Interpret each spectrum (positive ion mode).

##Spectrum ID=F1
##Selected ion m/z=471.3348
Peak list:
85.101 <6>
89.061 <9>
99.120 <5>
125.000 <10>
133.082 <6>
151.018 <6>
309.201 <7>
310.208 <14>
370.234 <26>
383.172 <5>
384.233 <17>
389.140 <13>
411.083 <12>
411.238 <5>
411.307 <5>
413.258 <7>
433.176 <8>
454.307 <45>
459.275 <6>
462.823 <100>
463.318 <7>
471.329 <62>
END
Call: Mass differences fit NH3 to 454.307. Low-mass fragments fit 85.101 C6H13+. No confident formula. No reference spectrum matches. It comes off at 2.5 min.

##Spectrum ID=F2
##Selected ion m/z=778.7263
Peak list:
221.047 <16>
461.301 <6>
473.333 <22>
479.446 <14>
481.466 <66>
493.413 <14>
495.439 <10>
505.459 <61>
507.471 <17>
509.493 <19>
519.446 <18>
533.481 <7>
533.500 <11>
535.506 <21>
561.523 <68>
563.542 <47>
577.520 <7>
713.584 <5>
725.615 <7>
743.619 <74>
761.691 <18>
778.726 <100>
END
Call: The ion is C49H96NO5+. It comes off at 10.3 min.

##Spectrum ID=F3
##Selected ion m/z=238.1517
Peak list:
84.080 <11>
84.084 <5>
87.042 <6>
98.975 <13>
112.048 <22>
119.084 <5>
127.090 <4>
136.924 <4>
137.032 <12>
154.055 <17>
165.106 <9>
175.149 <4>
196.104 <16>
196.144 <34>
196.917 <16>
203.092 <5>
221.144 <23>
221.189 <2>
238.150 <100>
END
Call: Mass differences fit C3H6 to 196.104. Low-mass fragments fit 84.080 C5H10N+. Commonly read as 84.080 (lysine or pipecolate immonium), though other structures fit. No confident formula. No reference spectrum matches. It comes off at 1.1 min.

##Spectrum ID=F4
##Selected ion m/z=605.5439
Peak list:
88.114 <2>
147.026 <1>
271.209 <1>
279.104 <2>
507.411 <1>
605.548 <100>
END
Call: The ion is C37H74NaO4+. Another ion of the same compound would help confirm this. It comes off at 8.9 min.

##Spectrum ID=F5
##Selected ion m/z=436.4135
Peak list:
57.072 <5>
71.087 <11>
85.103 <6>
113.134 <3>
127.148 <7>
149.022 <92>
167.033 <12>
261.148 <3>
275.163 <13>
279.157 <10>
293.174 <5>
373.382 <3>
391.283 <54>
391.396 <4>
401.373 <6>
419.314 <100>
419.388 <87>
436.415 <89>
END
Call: Mass differences fit NH3 to 419.388. Low-mass fragments fit 127.148 C9H19+. No confident formula. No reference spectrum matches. It comes off at 4.9 min.

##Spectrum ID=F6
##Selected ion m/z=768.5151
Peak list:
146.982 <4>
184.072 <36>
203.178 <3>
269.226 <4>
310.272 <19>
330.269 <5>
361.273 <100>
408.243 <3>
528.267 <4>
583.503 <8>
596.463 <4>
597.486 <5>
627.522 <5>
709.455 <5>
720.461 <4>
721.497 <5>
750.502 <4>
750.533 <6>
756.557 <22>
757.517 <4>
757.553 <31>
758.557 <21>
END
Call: A weak lead: PS O-36:5, C42H74NO9P, [M+H]+. Estimated probability 0.50. It comes off at 5.7 min.
Annotated peaks: 720.461 C40H67NO8P+; 583.503 C39H67O3+; 361.273 C23H37O3+; 310.272 C19H36NO2+; 184.072 C5H15NO4P+

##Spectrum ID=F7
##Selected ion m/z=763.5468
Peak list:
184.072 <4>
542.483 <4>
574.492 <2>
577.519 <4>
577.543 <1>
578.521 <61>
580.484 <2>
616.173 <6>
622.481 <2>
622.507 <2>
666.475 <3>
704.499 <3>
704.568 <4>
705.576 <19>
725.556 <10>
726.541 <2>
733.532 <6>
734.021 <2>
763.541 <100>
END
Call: Best ion formula, uncertain: C41H80O10P+. It comes off at 5.8 min.

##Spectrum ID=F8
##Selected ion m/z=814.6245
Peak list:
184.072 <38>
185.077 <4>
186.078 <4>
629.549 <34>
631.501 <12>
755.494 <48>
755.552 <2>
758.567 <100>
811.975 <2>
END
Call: Best ion formula, uncertain: C46H89NO8P+. Estimated probability 0.65. It comes off at 6.6 min.
Annotated peaks: 758.567 C42H81NO8P+; 629.549 C41H73O4+; 184.072 C5H15NO4P+

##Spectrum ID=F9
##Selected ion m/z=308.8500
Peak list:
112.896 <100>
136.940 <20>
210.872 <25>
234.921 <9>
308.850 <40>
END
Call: Likely inorganic or metal-containing ion. Estimated probability 0.80. It comes off at 0.4 min.

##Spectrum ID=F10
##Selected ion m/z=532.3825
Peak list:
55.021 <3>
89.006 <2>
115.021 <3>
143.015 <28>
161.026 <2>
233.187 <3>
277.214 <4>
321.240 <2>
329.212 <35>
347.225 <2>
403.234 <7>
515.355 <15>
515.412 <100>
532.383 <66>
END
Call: Best ion formula, uncertain: C28H54NO8+. Much of the strong signal is not assigned to this ion. It comes off at 14.0 min.

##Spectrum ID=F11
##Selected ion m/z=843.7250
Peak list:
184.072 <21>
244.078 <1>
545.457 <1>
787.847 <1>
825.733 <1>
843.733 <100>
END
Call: Likely the lipid SM 44:1;O2 (C49H99N2O6P, [M+H]+). A better scan would help confirm this. Estimated probability 0.80. It comes off at 8.7 min.
Annotated peaks: 843.733 precursor; 184.072 C5H15NO4P+

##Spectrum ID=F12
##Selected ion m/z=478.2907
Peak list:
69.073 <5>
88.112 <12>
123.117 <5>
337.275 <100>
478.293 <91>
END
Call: The ion is C23H45NO7P+. It comes off at 1.4 min.

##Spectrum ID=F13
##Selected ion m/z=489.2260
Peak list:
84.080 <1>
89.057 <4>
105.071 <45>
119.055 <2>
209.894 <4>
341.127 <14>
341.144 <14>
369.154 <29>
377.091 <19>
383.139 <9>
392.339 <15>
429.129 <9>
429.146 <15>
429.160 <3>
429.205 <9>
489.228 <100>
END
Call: Mass differences fit C2H4O2 to 429.205. Low-mass fragments fit 105.071 C8H9+. No confident formula. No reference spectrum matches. It comes off at 1.5 min.

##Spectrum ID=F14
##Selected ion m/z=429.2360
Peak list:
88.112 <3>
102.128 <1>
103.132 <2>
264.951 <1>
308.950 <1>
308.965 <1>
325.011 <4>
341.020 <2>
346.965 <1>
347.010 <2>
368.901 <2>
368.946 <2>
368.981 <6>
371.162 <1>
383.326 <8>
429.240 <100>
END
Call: Low-mass fragments fit 102.128 C6H16N+, 88.112 C5H14N+. No confident formula. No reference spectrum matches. It comes off at 15.1 min.

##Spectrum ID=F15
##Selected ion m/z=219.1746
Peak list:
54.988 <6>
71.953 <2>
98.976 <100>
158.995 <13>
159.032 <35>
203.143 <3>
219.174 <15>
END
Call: Best ion formula, uncertain: C15H23O+. The call may need more than this one scan. Much of the strong signal is not assigned to this ion. It comes off at 0.2 min.

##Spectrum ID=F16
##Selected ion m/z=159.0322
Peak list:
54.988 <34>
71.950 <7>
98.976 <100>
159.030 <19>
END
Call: Likely inorganic or metal-containing ion. Estimated probability 0.80. It comes off at 7.4 min.

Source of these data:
Organism or sample type: Homo sapiens
Material: plasma
Title: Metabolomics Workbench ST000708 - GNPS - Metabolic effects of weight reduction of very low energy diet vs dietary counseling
